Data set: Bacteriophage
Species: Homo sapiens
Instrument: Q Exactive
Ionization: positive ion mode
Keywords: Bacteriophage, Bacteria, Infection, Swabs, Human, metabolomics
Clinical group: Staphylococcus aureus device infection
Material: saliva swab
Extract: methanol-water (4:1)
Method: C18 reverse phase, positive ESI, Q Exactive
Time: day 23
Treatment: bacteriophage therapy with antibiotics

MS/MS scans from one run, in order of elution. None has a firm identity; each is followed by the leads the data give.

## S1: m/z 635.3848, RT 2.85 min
89.0598, 100 [C4H9O2+ from *CCOCCO]; 133.0859, 50 [C6H13O3+ from *CCOCCOCCO]; 87.0442, 14 [C4H7O2+]; 177.1124, 12 [C8H17O4+ from *CCOCCOCCOCCO]; 70.0656, 4; 131.0703, 4 [C6H11O3+]; 81.0338, 2; 79.0542, 2; 542.7266, 2; 175.0972, 2; 98.9553, 2; 73.0651, 2; 151.0391, 2
Interpretation: [M+H]+ of C28H58O15, probably HO-PEG14-OH, OCCOCCOCCOCCOCCOCCOCCOCCOCCOCCOCCOCCOCCOCCO. Class: Organooxygen compounds.
Possible structures for C28H58O15 [M+H]+ (probability): 0.83 HO-PEG14-OH, OCCOCCOCCOCCOCCOCCOCCOCCOCCOCCOCCOCCOCCOCCO | 0.17 not listed

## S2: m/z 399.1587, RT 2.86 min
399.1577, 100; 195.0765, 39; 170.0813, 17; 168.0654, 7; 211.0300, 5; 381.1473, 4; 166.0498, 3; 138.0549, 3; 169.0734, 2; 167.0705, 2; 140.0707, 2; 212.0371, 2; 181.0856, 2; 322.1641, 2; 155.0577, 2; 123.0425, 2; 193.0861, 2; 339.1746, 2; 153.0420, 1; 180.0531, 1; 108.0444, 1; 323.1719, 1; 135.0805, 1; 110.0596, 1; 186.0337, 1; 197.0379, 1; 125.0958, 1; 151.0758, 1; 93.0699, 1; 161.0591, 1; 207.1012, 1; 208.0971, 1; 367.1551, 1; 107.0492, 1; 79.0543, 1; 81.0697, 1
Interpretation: Neutral losses: H2O to 381.1473. Tentative formulas, best first: C18H27N2O6S+, score 0.84. The first would be C18H26N2O6S as [M+H]+. If C18H27N2O6S+: fragment formulas: 381.1473 C18H25N2O5S+, 322.1641 C17H24NO5+, 212.0371 C9H10NO3S+, 195.0765 C9H11N2O3+, 193.0861 C11H13O3+, 181.0856 C10H13O3+, 170.0813 C8H12NO3+, 168.0654 C8H10NO3+, 167.0705 C9H11O3+, 166.0498 C8H8NO3+, 140.0707 C7H10NO2+, 138.0549 C7H8NO2+.

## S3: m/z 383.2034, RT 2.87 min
383.2038, 100 [C18H32NaO7+ precursor]; 267.1203, 22 [C12H20NaO5+]; 323.1824, 15 [C16H28NaO5+ (C2H4O2 lost)]; 365.1950, 13 [C18H30NaO6+ (H2O lost)]; 89.0599, 5 [C4H9O2+]; 307.1512, 5 [C15H24NaO5+ (C3H8O2 lost)]; 99.0440, 5 [C5H7O2+]; 325.1615, 5 [C15H26NaO6+ (C3H6O lost)]; 123.0417, 4 [C5H8NaO2+]; 225.1100, 4 [C10H18NaO4+]; 86.0600, 4; 279.1572, 4 [C14H24NaO4+]; 58.0655, 3; 167.0689, 3 [C7H12NaO3+]; 105.0698, 3 [C8H9+]; 239.1244, 3; 183.1001, 3 [C8H16NaO3+]; 109.0648, 2 [C7H9O+]; 125.0958, 2 [C8H13O+]; 251.1257, 2 [C12H20NaO4+]; 309.1334, 2; 323.1467, 2 [C15H24NaO6+ (C3H8O lost)]; 240.1590, 2; 164.0811, 2; 83.0493, 2 [C5H7O+]; 137.0957, 2 [C9H13O+]; 269.1144, 2; 95.0493, 2 [C6H7O+]; 149.0572, 2 [C7H10NaO2+]; 71.0493, 2 [C4H7O+]; 365.2405, 2; 195.1002, 2 [C9H16NaO3+]; 309.1651, 2; 347.1851, 2; 127.1117, 2 [C8H15O+]; 223.0946, 2 [C10H16NaO4+]
Interpretation: Likely formula C18H32O7 ([M+Na]+, ion C18H32NaO7+).

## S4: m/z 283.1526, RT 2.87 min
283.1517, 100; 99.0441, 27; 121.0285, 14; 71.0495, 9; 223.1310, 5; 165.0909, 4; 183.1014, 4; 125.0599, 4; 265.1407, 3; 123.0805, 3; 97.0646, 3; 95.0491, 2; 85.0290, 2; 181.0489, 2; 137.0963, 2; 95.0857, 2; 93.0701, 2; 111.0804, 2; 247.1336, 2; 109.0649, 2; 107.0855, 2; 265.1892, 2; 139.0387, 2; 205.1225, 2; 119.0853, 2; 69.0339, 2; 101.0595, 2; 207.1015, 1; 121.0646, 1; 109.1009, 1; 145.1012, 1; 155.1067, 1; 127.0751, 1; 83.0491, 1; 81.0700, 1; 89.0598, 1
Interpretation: Neutral losses: C2H4O2 to 223.1310. Small ions: 139.0387 C7H7O3+, 137.0963 C9H13O+, 125.0599 C7H9O2+, 123.0805 C8H11O+, 121.0646 C8H9O+, 119.0853 C9H11+, 111.0804 C7H11O+, 109.1009 C8H13+, 109.0649 C7H9O+, 107.0855 C8H11+, 101.0595 C5H9O2+, 99.0441 C5H7O2+, 97.0646 C6H9O+, 95.0857 C7H11+, 95.0491 C6H7O+, 93.0701 C7H9+, 85.0290 C4H5O2+, 71.0495 C4H7O+, 69.0339 C4H5O+.

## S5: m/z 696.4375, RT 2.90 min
89.0598, 100 [C4H9O2+ from *CCOCCO]; 133.0859, 58 [C6H13O3+ from *CCOCCOCCO]; 87.0442, 17 [C4H7O2+]; 177.1122, 16 [C8H17O4+ from *CCOCCOCCOCCO]; 131.0703, 5 [C6H11O3+]; 550.1617, 4; 107.0702, 3; 73.0651, 3; 221.1387, 3; 175.0963, 3; 117.0909, 2; 73.0288, 1
Interpretation: [M+NH4]+ of C30H62O16, probably HO-PEG15-OH, OCCOCCOCCOCCOCCOCCOCCOCCOCCOCCOCCOCCOCCOCCOCCO. Class: Organooxygen compounds.
Possible structures for C30H62O16 [M+NH4]+ (probability): 0.89 HO-PEG15-OH, OCCOCCOCCOCCOCCOCCOCCOCCOCCOCCOCCOCCOCCOCCOCCO | 0.11 not listed

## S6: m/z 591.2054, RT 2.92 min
591.2048, 100 [C27H36NaO13+ precursor]; 190.0238, 41 [C8H7NaO4+•]; 89.0598, 32 [C4H9O2+]; 335.0735, 13 [C14H16NaO8+]; 133.0861, 13 [C6H13O3+]; 204.0753, 4; 87.0441, 4 [C4H7O2+]; 307.0791, 4 [C13H16NaO7+]; 351.0683, 3 [C14H16NaO9+]; 317.0643, 3 [C14H14NaO7+]; 146.0341, 3; 177.1125, 3 [C8H17O4+]; 173.0202, 3 [C8H6NaO3+]; 249.0759, 2 [C13H13O5+]; 181.0506, 2 [C9H9O4+]; 409.1110, 2 [C17H22NaO10+]; 353.0849, 2 [C14H18NaO9+]; 117.9976, 2; 220.1088, 2; 306.1138, 2; 70.0654, 2; 286.1834, 2; 463.4553, 2; 175.8587, 2; 504.9215, 2; 64.0629, 1
Interpretation: Tentatively COc1cc(C(=O)OCC2OC(OCC(CO)Oc3ccc(CCCO)cc3OC)C(O)C(O)C2O)ccc1O or a related isomer (C27H36O13, [M+Na]+).
Possible structures for C27H36O13 [M+Na]+ (probability): 0.51 COc1cc(C(=O)OCC2OC(OCC(CO)Oc3ccc(CCCO)cc3OC)C(O)C(O)C2O)ccc1O | 0.49 not listed

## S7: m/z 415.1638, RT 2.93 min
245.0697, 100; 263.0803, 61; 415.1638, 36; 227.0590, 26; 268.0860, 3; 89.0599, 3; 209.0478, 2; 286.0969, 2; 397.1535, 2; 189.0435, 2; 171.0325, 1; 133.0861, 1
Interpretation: Unknown.

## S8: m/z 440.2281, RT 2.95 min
167.0704, 100 [C9H11O3+]; 193.0860, 25 [C11H13O3+]; 163.0755, 19 [C10H11O2+]; 355.1543, 9 [C21H23O5+ (CH11NO3 lost)]; 161.0598, 8 [C10H9O2+]; 181.0859, 6 [C10H13O3+]; 405.1911, 6 [C22H29O7+ (H2O + NH3 lost)]; 387.1808, 5 [C22H27O6+ (2 H2O + NH3 lost)]; 233.1174, 4 [C14H17O3+]; 179.0704, 4 [C10H11O3+]; 131.0492, 4 [C9H7O+]; 151.0755, 4 [C9H11O2+]; 107.0491, 3; 237.1124, 3; 177.0909, 3; 187.0753, 3; 201.0910, 3; 133.0649, 2; 219.1014, 2; 323.1274, 2; 145.0648, 2; 137.0597, 2; 175.0753, 2; 147.0440, 2; 205.0859, 1; 105.0700, 1; 173.0597, 1; 291.1020, 1; 207.1012, 1; 121.0649, 1
Interpretation: Tentatively 5,5'-Dimethoxysecoisolariciresinol, COc1cc(CC(CO)C(CO)Cc2cc(OC)c(O)c(OC)c2)cc(OC)c1O (C22H30O8, [M+NH4]+). Class: Dibenzylbutane lignans.
Possible structures for C22H30O8 [M+NH4]+ (probability): 0.54 5,5'-Dimethoxysecoisolariciresinol, COc1cc(CC(CO)C(CO)Cc2cc(OC)c(O)c(OC)c2)cc(OC)c1O | 0.46 not listed

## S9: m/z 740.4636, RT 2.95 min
89.0598, 100 [C4H9O2+ from *CCOCCO]; 133.0859, 53 [C6H13O3+ from *CCOCCOCCO]; 87.0442, 19 [C4H7O2+]; 177.1123, 15 [C8H17O4+ from *CCOCCOCCOCCO]; 131.0703, 4 [C6H11O3+]; 175.0968, 4; 107.0704, 2; 73.0651, 2; 117.0913, 2; 221.1388, 1; 81.0338, 1; 95.0489, 1
Interpretation: [M+NH4]+ of C32H66O17, probably HO-PEG16-OH, OCCOCCOCCOCCOCCOCCOCCOCCOCCOCCOCCOCCOCCOCCOCCOCCO. Class: Organooxygen compounds.
Possible structures for C32H66O17 [M+NH4]+ (probability): 0.84 HO-PEG16-OH, OCCOCCOCCOCCOCCOCCOCCOCCOCCOCCOCCOCCOCCOCCOCCOCCO | 0.16 not listed

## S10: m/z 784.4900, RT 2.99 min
89.0598, 100 [C4H9O2+ from *CCOCCO]; 133.0859, 59 [C6H13O3+ from *CCOCCOCCO]; 87.0442, 21 [C4H7O2+]; 177.1122, 15 [C8H17O4+ from *CCOCCOCCOCCO]; 131.0704, 4 [C6H11O3+]; 73.0651, 3; 175.0971, 3; 107.0704, 3; 81.0337, 2; 117.0910, 2; 79.0543, 2; 83.0493, 1; 93.0697, 1; 95.0487, 1; 73.0287, 1; 221.1378, 1
Interpretation: [M+NH4]+ of C34H70O18, probably HO-PEG17-OH, OCCOCCOCCOCCOCCOCCOCCOCCOCCOCCOCCOCCOCCOCCOCCOCCOCCO. Class: Organooxygen compounds.
Possible structures for C34H70O18 [M+NH4]+ (probability): 0.87 HO-PEG17-OH, OCCOCCOCCOCCOCCOCCOCCOCCOCCOCCOCCOCCOCCOCCOCCOCCOCCO | 0.13 not listed

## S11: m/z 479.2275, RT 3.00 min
107.0492, 100 [C7H7O+]; 87.0498, 31; 187.1117, 21 [C13H15O+]; 89.0598, 20 [C4H9O2+]; 133.0650, 19 [C9H9O+]; 147.0805, 10 [C10H11O+]; 149.0599, 9 [C9H9O2+]; 109.0629, 8; 133.0861, 8 [C6H13O3+]; 131.0492, 7 [C9H7O+]; 281.1554, 7; 173.0594, 7 [C11H9O2+]; 129.0661, 7; 161.0962, 6 [C11H13O+]; 86.0602, 5; 157.0653, 5 [C11H9O+]; 145.0648, 4 [C10H9O+]; 131.0757, 4; 305.1532, 4; 171.0803, 4; 153.0892, 4; 121.0648, 3; 173.0946, 3; 85.0398, 3; 85.0286, 3; 159.0806, 3; 449.2388, 2; 137.0596, 2; 95.0491, 2; 112.0754, 2; 73.0651, 2; 461.2128, 2; 119.0488, 2; 199.0751, 2; 213.0926, 2; 259.0955, 2
Interpretation: Tentatively OCC1OC(OC(CCc2ccc(O)cc2)CC(O)CCc2ccc(O)cc2)C(O)C(O)C1O or a related isomer (C25H34O9, [M+H]+). A better scan would help confirm this.
Possible structures for C25H34O9 [M+H]+ (probability): 0.56 OCC1OC(OC(CCc2ccc(O)cc2)CC(O)CCc2ccc(O)cc2)C(O)C(O)C1O | 0.04 OCC1OC(OC(CCCCc2ccc(O)c(O)c2)CCc2ccc(O)cc2)C(O)C(O)C1O | 0.40 not listed

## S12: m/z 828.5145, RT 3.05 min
89.0598, 100 [C4H9O2+]; 133.0859, 65 [C6H13O3+]; 87.0441, 21 [C4H7O2+]; 177.1117, 15 [C8H17O4+]; 81.0336, 9 [C5H5O+]; 70.0654, 6; 131.0699, 6 [C6H11O3+]; 152.0417, 5; 151.0390, 5 [C8H7O3+]; 182.0811, 4 [C9H12NO3+]; 107.0706, 4; 163.0702, 3; 79.0544, 3
Interpretation: Tentatively OCCOCCOCCOCCOCCOCCOCCOCCOCCOCCOCCOCCOCCOCCOCCOCCOCCOCCO (C36H74O19, [M+NH4]+). Class: Organooxygen compounds.
Possible structures for C36H74O19 [M+NH4]+ (probability): 0.69 OCCOCCOCCOCCOCCOCCOCCOCCOCCOCCOCCOCCOCCOCCOCCOCCOCCOCCO | 0.31 not listed

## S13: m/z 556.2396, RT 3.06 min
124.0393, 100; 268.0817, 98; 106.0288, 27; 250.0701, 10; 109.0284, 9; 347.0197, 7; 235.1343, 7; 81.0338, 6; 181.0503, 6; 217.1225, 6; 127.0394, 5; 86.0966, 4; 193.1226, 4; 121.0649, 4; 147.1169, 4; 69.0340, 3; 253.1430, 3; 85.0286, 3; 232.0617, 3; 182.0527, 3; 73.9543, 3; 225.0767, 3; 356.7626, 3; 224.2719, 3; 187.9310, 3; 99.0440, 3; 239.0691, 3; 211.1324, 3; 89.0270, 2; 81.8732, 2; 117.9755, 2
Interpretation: Small ions: 127.0394 C6H7O3+, 124.0393 C6H6NO2+, 109.0284 C6H5O2+, 81.0338 C5H5O+.

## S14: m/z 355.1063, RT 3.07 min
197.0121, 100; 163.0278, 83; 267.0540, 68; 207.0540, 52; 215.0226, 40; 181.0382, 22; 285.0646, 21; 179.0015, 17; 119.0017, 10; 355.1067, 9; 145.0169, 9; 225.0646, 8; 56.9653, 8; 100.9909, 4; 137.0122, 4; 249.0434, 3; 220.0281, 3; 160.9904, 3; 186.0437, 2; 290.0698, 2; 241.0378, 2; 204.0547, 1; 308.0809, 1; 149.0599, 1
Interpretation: Likely metal adduct ion.

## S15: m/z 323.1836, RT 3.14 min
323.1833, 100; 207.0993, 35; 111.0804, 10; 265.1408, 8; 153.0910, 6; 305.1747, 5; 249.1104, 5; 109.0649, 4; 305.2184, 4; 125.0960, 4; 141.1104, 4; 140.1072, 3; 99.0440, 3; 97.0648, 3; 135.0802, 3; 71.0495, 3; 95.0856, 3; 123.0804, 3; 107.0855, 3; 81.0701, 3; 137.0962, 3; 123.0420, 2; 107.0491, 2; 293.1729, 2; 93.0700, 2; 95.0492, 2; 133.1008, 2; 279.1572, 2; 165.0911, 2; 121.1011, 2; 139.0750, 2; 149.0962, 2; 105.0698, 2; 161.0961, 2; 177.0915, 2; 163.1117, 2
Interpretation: Small ions: 163.1117 C11H15O+, 149.0962 C10H13O+, 140.1072 C8H14NO+, 137.0962 C9H13O+, 135.0802 C9H11O+, 133.1008 C10H13+, 125.0960 C8H13O+, 123.0804 C8H11O+, 121.1011 C9H13+, 111.0804 C7H11O+, 109.0649 C7H9O+, 107.0855 C8H11+, 107.0491 C7H7O+, 105.0698 C8H9+, 99.0440 C5H7O2+, 97.0648 C6H9O+, 95.0856 C7H11+, 95.0492 C6H7O+, 93.0700 C7H9+, 81.0701 C6H9+, 71.0495 C4H7O+.

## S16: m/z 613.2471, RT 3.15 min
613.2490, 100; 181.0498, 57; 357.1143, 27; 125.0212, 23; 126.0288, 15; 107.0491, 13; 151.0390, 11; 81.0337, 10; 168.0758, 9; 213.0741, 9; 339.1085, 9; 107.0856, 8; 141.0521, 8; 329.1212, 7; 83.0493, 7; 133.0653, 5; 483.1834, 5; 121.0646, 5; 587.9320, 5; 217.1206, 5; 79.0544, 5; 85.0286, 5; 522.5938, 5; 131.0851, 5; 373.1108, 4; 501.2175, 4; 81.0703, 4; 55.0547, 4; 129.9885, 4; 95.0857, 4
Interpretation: Small ions: 131.0851 C10H11+, 121.0646 C8H9O+, 107.0856 C8H11+, 107.0491 C7H7O+, 95.0857 C7H11+, 85.0286 C4H5O2+, 83.0493 C5H7O+, 81.0703 C6H9+, 81.0337 C5H5O+, 79.0544 C6H7+, 55.0547 C4H7+.
